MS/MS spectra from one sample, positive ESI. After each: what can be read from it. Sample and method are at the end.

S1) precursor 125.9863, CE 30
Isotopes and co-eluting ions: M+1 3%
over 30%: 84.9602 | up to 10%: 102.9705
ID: Probably not a sample metabolite as such: calcium adduct ion, CaC3H4NO2+. (p = 0.65). tR 16.9 min.

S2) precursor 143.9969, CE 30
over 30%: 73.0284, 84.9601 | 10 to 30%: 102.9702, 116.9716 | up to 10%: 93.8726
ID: Likely inorganic or metal-containing ion. (p = 0.65) The spectrum may be mixed. tR 16.9 min.

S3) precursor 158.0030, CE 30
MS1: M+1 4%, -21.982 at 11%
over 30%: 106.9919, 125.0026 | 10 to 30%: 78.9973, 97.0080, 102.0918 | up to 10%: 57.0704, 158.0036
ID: Formula: undetermined. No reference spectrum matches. tR 16.9 min.

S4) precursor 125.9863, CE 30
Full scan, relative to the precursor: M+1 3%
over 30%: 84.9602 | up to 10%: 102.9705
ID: Probably not a sample metabolite as such: calcium adduct ion, CaC3H4NO2+. (p = 0.65). tR 17.0 min.

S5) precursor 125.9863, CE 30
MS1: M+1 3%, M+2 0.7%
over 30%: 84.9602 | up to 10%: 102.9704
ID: Probably not a sample metabolite as such: calcium adduct ion, CaC3H4NO2+. (p = 0.65). tR 17.1 min.

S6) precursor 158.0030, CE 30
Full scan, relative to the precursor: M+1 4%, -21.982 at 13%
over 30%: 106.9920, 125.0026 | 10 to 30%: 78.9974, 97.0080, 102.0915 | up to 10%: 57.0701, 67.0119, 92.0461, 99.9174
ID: Formula: undetermined. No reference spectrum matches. tR 17.2 min.

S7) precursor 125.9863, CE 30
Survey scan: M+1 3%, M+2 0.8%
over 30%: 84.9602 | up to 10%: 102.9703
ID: Probably not a sample metabolite as such: calcium adduct ion, CaC3H4NO2+. (p = 0.65). tR 17.3 min.

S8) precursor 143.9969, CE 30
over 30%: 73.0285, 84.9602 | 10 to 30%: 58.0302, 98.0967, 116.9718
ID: Formula: undetermined. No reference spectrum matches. The spectrum may be mixed. tR 17.3 min.

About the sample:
Mass spectrometer: Thermo Q Exactive HF hybrid Orbitrap
Run type: pooled QC
This injection: chromatography: HILIC; XBridge BEH Amide (100 x 2.1mm,2.5um); material: Feces
Project: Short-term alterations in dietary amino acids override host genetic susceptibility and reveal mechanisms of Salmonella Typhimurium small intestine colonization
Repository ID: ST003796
